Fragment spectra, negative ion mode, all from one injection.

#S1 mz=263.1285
263.1286  510 <C15H19O4- (precursor)> / 237.2729  200 / 220.1429  540 / 219.1388  7158 <C14H19O2- loss of CO2> / 204.1155  310 / 203.1276  470 / 188.1160  640 / 187.1127  10000 <C13H15O- loss of C2H4O3> / 159.1178  2781 <C12H15-> / 145.1018  340 / 132.0579  370 / 113.0608  1920 <C6H9O2-> / 113.0239  230 / 107.0505  1030 <C7H7O-> / 106.0424  1000 <C7H6O-•> / 95.0501  920 <C6H7O-> / 85.0297  230 / 81.0344  2649 <C5H5O-> / 80.0268  210 / 79.0553  940 <C6H7-> / 73.0294  290 / 71.0137  360 / 61.9882  320 / 59.0137  5698 <C2H3O2->
Result: Ion formula probably C15H19O4-. Energy setting: 27.5.

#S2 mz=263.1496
203.1292  620 <C10H19O4- loss of C2H4O2> / 87.0452  200 / 59.0137  10000 <C2H3O2->
Result: Ion formula probably C12H23O6-. Energy setting: 27.5.

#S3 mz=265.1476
265.1474  8711 <C12H25O4S- (precursor)> / 96.9600  10000 <HO4S-> / 79.9572  210 / 59.0138  300
Result: [M-H]- of C12H26O4S; probably Dodecyl sulfate, CCCCCCCCCCCCOS(=O)(=O)O or a near isomer. Class: Organic sulfuric acids and derivatives. Energy setting: 27.5.
Ranked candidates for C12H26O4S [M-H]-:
  Dodecyl sulfate, CCCCCCCCCCCCOS(=O)(=O)O, p=0.80
  other, p=0.20

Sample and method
Study organism: Osmanthus fragrans
Mass spectrometer: Q Exactive
Title: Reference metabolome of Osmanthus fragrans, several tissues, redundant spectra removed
